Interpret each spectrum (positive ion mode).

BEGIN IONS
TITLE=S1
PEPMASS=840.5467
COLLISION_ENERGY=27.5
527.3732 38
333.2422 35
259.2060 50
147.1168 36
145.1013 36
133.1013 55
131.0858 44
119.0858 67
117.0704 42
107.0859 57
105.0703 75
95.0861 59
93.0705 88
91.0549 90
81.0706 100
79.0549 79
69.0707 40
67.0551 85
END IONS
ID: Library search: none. No formula scored well. By mass alone: 147.1168 C11H15+, 145.1013 C11H13+, 133.1013 C10H13+, 131.0858 C10H11+, 119.0858 C9H11+, 117.0704 C9H9+, 107.0859 C8H11+, 105.0703 C8H9+, 95.0861 C7H11+.

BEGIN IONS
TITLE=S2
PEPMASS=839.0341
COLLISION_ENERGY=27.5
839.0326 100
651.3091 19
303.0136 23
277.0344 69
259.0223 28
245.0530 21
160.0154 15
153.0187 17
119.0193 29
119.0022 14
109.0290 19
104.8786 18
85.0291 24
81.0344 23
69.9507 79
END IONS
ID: Best ion formula, uncertain: C34H24KO23+.

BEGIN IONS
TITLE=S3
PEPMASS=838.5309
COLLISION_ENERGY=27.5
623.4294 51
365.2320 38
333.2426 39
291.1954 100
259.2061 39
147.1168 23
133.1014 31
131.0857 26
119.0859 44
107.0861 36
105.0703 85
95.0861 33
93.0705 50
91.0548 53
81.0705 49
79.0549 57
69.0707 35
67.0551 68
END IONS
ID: Best ion formula, uncertain: C45H76NO13+. Confidence 0.56.
Assigned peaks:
  m/z 365.2320 C21H33O5+
  m/z 333.2426 C21H33O3+
  m/z 291.1954 C18H27O3+
  m/z 259.2061 C18H27O+
  m/z 147.1168 C11H15+
  m/z 133.1014 C10H13+
  m/z 131.0857 C10H11+
  m/z 119.0859 C9H11+
  m/z 107.0861 C8H11+
  m/z 105.0703 C8H9+
  m/z 95.0861 C7H11+
  m/z 93.0705 C7H9+
  m/z 91.0548 C7H7+
  m/z 81.0705 C6H9+
  m/z 79.0549 C6H7+
  m/z 69.0707 C5H9+
  m/z 67.0551 C5H7+

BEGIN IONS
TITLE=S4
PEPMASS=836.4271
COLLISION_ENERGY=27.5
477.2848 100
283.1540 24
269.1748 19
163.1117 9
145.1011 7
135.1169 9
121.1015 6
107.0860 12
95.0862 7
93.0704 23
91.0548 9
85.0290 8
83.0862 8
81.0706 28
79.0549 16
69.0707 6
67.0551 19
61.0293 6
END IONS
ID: Likely formula C39H62O18 ([M+NH4]+, ion C39H66NO18+). Confidence 0.81.
Assigned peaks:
  m/z 477.2848 C27H41O7+
  m/z 283.1540 C15H23O5+
  m/z 269.1748 C15H25O4+
  m/z 163.1117 C11H15O+
  m/z 145.1011 C11H13+
  m/z 135.1169 C10H15+
  m/z 121.1015 C9H13+
  m/z 107.0860 C8H11+
  m/z 95.0862 C7H11+
  m/z 93.0704 C7H9+
  m/z 91.0548 C7H7+
  m/z 85.0290 C4H5O2+
  m/z 83.0862 C6H11+
  m/z 81.0706 C6H9+
  m/z 79.0549 C6H7+
  m/z 69.0707 C5H9+
  m/z 67.0551 C5H7+
  m/z 61.0293 C2H5O2+

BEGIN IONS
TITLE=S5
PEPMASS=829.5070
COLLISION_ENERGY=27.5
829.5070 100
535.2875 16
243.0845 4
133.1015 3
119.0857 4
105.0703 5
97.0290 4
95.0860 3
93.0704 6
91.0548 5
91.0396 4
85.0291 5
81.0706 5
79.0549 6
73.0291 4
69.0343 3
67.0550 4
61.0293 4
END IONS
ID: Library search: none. No formula scored well. By mass alone: 133.1015 C10H13+, 119.0857 C9H11+, 105.0703 C8H9+, 97.0290 C5H5O2+, 95.0860 C7H11+, 93.0704 C7H9+, 91.0548 C7H7+. Commonly read as 91.0548 (benzyl or tropylium), though other structures fit.

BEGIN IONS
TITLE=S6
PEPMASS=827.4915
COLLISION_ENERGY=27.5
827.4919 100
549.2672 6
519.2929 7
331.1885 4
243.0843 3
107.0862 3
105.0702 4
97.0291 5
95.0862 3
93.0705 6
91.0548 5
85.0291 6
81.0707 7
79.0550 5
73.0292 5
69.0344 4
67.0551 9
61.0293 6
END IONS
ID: Likely formula C45H72O12 ([M+Na]+, ion C45H72NaO12+). Confidence 0.78.
Assigned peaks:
  m/z 827.4919 precursor
  m/z 549.2672 C27H42NaO10+
  m/z 519.2929 C27H44NaO8+
  m/z 331.1885 C18H28NaO4+
  m/z 243.0843 C9H16NaO6+
  m/z 107.0862 C8H11+
  m/z 105.0702 C8H9+
  m/z 97.0291 C5H5O2+
  m/z 95.0862 C7H11+
  m/z 93.0705 C7H9+
  m/z 91.0548 C7H7+
  m/z 85.0291 C4H5O2+
  m/z 81.0707 C6H9+
  m/z 79.0550 C6H7+
  m/z 73.0292 C3H5O2+
  m/z 69.0344 C4H5O+
  m/z 67.0551 C5H7+
  m/z 61.0293 C2H5O2+

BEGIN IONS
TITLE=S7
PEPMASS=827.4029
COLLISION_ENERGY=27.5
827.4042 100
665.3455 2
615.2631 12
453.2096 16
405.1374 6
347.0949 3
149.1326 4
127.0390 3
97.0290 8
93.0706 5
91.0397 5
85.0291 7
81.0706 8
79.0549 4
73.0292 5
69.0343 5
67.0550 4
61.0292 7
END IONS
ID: Best ion formula, uncertain: C39H64NaO17+. Confidence 0.61.
Assigned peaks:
  m/z 827.4042 precursor
  m/z 615.2631 C27H44NaO14+
  m/z 453.2096 C21H34NaO9+
  m/z 405.1374 C15H26NaO11+
  m/z 347.0949 C12H20NaO10+
  m/z 149.1326 C11H17+
  m/z 127.0390 C6H7O3+
  m/z 97.0290 C5H5O2+
  m/z 93.0706 C7H9+
  m/z 91.0397 C3H7O3+
  m/z 85.0291 C4H5O2+
  m/z 81.0706 C6H9+
  m/z 79.0549 C6H7+
  m/z 73.0292 C3H5O2+
  m/z 69.0343 C4H5O+
  m/z 67.0550 C5H7+
  m/z 61.0292 C2H5O2+

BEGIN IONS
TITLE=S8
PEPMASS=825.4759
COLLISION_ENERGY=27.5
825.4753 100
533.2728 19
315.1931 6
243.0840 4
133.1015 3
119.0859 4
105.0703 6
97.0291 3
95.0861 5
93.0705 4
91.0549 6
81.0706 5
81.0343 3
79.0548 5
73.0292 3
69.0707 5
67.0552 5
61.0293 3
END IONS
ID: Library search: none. No formula scored well. By mass alone: 133.1015 C10H13+, 119.0859 C9H11+, 105.0703 C8H9+, 95.0861 C7H11+, 93.0705 C7H9+, 79.0548 C6H7+.

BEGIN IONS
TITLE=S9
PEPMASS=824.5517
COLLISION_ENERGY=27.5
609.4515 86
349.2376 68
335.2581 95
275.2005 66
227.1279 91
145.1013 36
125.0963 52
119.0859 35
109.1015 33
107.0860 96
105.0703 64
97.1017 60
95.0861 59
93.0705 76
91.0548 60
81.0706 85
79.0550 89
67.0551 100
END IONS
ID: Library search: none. No formula scored well. By mass alone: 145.1013 C11H13+, 125.0963 C8H13O+, 119.0859 C9H11+, 109.1015 C8H13+, 107.0860 C8H11+, 105.0703 C8H9+, 97.1017 C7H13+, 95.0861 C7H11+, 93.0705 C7H9+, 91.0548 C7H7+. Commonly read as 91.0548 (benzyl or tropylium), though other structures fit.

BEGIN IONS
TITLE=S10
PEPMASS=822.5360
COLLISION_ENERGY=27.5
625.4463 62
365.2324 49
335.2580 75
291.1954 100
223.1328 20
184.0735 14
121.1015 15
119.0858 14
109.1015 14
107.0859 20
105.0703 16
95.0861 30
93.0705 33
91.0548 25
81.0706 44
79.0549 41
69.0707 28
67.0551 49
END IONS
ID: Likely formula C45H72O12 ([M+NH4]+, ion C45H76NO12+). Confidence 0.74.
Assigned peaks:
  m/z 625.4463 C39H61O6+
  m/z 365.2324 C21H33O5+
  m/z 335.2580 C21H35O3+
  m/z 291.1954 C18H27O3+
  m/z 223.1328 C13H19O3+
  m/z 184.0735 C9H12O4+•
  m/z 121.1015 C9H13+
  m/z 119.0858 C9H11+
  m/z 109.1015 C8H13+
  m/z 107.0859 C8H11+
  m/z 105.0703 C8H9+
  m/z 95.0861 C7H11+
  m/z 93.0705 C7H9+
  m/z 91.0548 C7H7+
  m/z 81.0706 C6H9+
  m/z 79.0549 C6H7+
  m/z 69.0707 C5H9+
  m/z 67.0551 C5H7+

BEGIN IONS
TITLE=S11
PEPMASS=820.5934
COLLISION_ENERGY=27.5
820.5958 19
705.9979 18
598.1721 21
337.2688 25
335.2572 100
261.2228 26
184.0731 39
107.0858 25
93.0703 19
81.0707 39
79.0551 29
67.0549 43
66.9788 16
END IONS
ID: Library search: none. No formula scored well. By mass alone: 107.0858 C8H11+, 93.0703 C7H9+.

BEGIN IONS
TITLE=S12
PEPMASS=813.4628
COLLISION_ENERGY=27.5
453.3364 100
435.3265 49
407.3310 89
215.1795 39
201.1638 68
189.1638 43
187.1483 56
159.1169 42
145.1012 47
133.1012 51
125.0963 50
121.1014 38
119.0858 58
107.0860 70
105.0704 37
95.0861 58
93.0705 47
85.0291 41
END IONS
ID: [M+H]+ of C42H68O15; probably 3-Glu-28-Glu-Bayogenin (NMR), CC1(C)CCC2(C(=O)OC3OC(CO)C(O)C(O)C3O)CCC3(C)C(=CCC4C5(C)CC(O)C(OC6OC(CO)C(O)C(O)C6O)C(C)(CO)C5CCC43C)C2C1 or a near isomer. Confidence 0.87.
Chance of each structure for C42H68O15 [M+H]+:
  3-Glu-28-Glu-Bayogenin (NMR), CC1(C)CCC2(C(=O)OC3OC(CO)C(O)C(O)C3O)CCC3(C)C(=CCC4C5(C)CC(O)C(OC6OC(CO)C(O)C(O)C6O)C(C)(CO)C5CCC43C)C2C1: 0.11
  other: 0.89
Assigned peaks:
  m/z 453.3364 C30H45O3+
  m/z 435.3265 C30H43O2+
  m/z 407.3310 C29H43O+
  m/z 215.1795 C16H23+
  m/z 201.1638 C15H21+
  m/z 189.1638 C14H21+
  m/z 187.1483 C14H19+
  m/z 159.1169 C12H15+
  m/z 145.1012 C11H13+
  m/z 133.1012 C10H13+
  m/z 125.0963 C8H13O+
  m/z 121.1014 C9H13+
  m/z 119.0858 C9H11+
  m/z 107.0860 C8H11+
  m/z 105.0704 C8H9+
  m/z 95.0861 C7H11+
  m/z 93.0705 C7H9+
  m/z 85.0291 C4H5O2+

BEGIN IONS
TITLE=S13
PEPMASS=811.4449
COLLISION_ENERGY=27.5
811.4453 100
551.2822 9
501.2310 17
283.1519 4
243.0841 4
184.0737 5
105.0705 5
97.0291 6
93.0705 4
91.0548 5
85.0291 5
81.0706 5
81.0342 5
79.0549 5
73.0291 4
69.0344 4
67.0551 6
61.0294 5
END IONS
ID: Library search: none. No formula scored well. By mass alone: 105.0705 C8H9+, 97.0291 C5H5O2+, 91.0548 C7H7+. Commonly read as 91.0548 (benzyl or tropylium), though other structures fit.

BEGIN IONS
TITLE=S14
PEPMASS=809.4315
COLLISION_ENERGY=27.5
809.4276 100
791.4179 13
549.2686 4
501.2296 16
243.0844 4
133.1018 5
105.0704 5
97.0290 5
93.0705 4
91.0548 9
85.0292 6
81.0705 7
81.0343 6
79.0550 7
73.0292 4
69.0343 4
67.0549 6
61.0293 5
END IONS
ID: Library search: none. No formula scored well. By mass alone: 133.1018 C10H13+, 105.0704 C8H9+, 97.0290 C5H5O2+, 93.0705 C7H9+, 91.0548 C7H7+. Commonly read as 91.0548 (benzyl or tropylium), though other structures fit.

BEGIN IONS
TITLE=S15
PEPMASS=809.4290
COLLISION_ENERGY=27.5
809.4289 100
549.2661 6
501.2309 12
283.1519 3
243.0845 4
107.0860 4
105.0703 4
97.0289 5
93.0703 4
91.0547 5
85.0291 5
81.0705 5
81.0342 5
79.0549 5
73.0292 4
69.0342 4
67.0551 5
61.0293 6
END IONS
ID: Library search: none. No formula scored well. By mass alone: 107.0860 C8H11+, 105.0703 C8H9+, 97.0289 C5H5O2+, 93.0703 C7H9+, 91.0547 C7H7+. Commonly read as 91.0547 (benzyl or tropylium), though other structures fit.

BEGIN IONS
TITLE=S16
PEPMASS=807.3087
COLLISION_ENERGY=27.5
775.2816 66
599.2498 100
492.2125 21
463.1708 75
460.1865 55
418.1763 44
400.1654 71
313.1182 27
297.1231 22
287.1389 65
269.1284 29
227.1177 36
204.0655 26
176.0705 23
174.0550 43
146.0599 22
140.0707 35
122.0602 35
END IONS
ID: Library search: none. No formula scored well. By mass alone: 146.0599 C9H8NO+, 140.0707 C7H10NO2+, 122.0602 C7H8NO+.

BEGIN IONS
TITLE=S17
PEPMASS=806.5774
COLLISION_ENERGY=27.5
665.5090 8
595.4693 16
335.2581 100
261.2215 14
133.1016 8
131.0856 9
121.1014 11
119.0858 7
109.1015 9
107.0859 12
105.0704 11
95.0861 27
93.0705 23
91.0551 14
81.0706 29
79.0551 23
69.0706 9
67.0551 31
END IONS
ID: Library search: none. No formula scored well. By mass alone: 133.1016 C10H13+, 131.0856 C10H11+, 121.1014 C9H13+, 119.0858 C9H11+, 109.1015 C8H13+, 107.0859 C8H11+, 105.0704 C8H9+, 95.0861 C7H11+.

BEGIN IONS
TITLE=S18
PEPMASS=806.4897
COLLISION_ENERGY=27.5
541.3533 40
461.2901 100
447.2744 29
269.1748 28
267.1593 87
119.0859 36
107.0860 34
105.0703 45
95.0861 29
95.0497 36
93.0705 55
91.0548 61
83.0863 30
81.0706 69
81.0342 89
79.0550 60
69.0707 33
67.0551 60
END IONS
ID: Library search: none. No formula scored well. By mass alone: 119.0859 C9H11+, 107.0860 C8H11+, 105.0703 C8H9+, 95.0861 C7H11+, 95.0497 C6H7O+, 93.0705 C7H9+, 91.0548 C7H7+. Commonly read as 91.0548 (benzyl or tropylium), though other structures fit.

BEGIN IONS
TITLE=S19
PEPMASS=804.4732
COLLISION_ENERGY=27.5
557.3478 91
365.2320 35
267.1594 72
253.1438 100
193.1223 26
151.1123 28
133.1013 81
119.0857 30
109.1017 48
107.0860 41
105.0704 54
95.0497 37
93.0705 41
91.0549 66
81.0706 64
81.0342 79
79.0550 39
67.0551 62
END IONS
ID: Likely formula C40H66O15 ([M+NH4]+, ion C40H70NO15+). Confidence 0.81.
Assigned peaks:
  m/z 365.2320 C21H33O5+
  m/z 267.1594 C15H23O4+
  m/z 253.1438 C14H21O4+
  m/z 193.1223 C12H17O2+
  m/z 151.1123 C10H15O+
  m/z 133.1013 C10H13+
  m/z 119.0857 C9H11+
  m/z 109.1017 C8H13+
  m/z 107.0860 C8H11+
  m/z 105.0704 C8H9+
  m/z 95.0497 C6H7O+
  m/z 93.0705 C7H9+
  m/z 91.0549 C7H7+
  m/z 81.0706 C6H9+
  m/z 81.0342 C5H5O+
  m/z 79.0550 C6H7+
  m/z 67.0551 C5H7+

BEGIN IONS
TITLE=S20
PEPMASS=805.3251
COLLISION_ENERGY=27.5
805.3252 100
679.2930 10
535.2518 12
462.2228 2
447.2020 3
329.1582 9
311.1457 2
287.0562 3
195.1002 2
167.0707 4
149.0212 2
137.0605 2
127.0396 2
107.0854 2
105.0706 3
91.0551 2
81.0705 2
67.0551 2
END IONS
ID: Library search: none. No formula scored well. By mass alone: 167.0707 C9H11O3+, 127.0396 C6H7O3+, 107.0854 C8H11+.

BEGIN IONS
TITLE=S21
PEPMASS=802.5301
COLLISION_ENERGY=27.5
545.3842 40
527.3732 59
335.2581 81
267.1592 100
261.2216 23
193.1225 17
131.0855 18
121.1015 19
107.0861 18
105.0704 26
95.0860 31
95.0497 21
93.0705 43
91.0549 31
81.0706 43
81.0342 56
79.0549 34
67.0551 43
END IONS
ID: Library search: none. No formula scored well. By mass alone: 131.0855 C10H11+, 121.1015 C9H13+, 107.0861 C8H11+, 105.0704 C8H9+, 95.0860 C7H11+, 95.0497 C6H7O+, 93.0705 C7H9+.

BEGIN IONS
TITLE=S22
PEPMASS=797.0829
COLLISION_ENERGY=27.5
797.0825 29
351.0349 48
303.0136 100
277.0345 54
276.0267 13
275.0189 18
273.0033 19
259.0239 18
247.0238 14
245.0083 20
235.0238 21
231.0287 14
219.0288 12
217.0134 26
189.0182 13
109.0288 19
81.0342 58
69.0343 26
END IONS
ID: Likely formula C35H24O22 ([M+H]+, ion C35H25O22+). Confidence 0.75.
Assigned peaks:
  m/z 797.0825 precursor
  m/z 351.0349 C15H11O10+
  m/z 277.0345 C13H9O7+
  m/z 276.0267 C13H8O7+•
  m/z 275.0189 C13H7O7+
  m/z 259.0239 C13H7O6+
  m/z 247.0238 C12H7O6+
  m/z 235.0238 C11H7O6+
  m/z 231.0287 C12H7O5+
  m/z 219.0288 C11H7O5+
  m/z 109.0288 C6H5O2+
  m/z 81.0342 C5H5O+
  m/z 69.0343 C4H5O+

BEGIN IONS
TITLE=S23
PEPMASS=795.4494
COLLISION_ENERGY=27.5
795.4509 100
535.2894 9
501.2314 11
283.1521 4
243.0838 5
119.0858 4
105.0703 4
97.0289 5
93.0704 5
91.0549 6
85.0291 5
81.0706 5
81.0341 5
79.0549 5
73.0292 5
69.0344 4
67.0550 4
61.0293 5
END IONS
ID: Best ion formula, uncertain: C40H68NaO14+. Confidence 0.59.
Assigned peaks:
  m/z 795.4509 precursor
  m/z 535.2894 C27H44NaO9+
  m/z 501.2314 C22H38NaO11+
  m/z 283.1521 C13H24NaO5+
  m/z 243.0838 C9H16NaO6+
  m/z 119.0858 C9H11+
  m/z 105.0703 C8H9+
  m/z 97.0289 C5H5O2+
  m/z 93.0704 C7H9+
  m/z 91.0549 C7H7+
  m/z 85.0291 C4H5O2+
  m/z 81.0706 C6H9+
  m/z 81.0341 C5H5O+
  m/z 79.0549 C6H7+
  m/z 73.0292 C3H5O2+
  m/z 69.0344 C4H5O+
  m/z 67.0550 C5H7+
  m/z 61.0293 C2H5O2+

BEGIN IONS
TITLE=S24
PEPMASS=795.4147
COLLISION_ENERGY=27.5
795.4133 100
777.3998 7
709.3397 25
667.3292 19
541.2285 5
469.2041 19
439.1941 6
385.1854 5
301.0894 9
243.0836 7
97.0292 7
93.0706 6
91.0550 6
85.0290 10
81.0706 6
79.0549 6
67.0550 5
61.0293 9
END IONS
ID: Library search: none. No formula scored well. By mass alone: 85.0290 C4H5O2+.

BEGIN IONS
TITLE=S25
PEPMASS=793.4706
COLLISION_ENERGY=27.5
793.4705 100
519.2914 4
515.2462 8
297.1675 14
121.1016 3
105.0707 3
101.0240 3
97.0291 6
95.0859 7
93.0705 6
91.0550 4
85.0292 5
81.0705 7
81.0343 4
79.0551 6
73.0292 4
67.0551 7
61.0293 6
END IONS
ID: Best ion formula, uncertain: C41H70NaO13+. Confidence 0.63.
Assigned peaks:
  m/z 793.4705 precursor
  m/z 515.2462 C23H40NaO11+
  m/z 297.1675 C14H26NaO5+
  m/z 121.1016 C9H13+
  m/z 105.0707 C8H9+
  m/z 101.0240 C4H5O3+
  m/z 97.0291 C5H5O2+
  m/z 95.0859 C7H11+
  m/z 93.0705 C7H9+
  m/z 91.0550 C7H7+
  m/z 85.0292 C4H5O2+
  m/z 81.0705 C6H9+
  m/z 81.0343 C5H5O+
  m/z 79.0551 C6H7+
  m/z 73.0292 C3H5O2+
  m/z 67.0551 C5H7+
  m/z 61.0293 C2H5O2+

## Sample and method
Organism listed for the study: Punica granatum
MS platform: Q Exactive
Title: Reference metabolome of Punica granatum, several tissues, redundant spectra removed
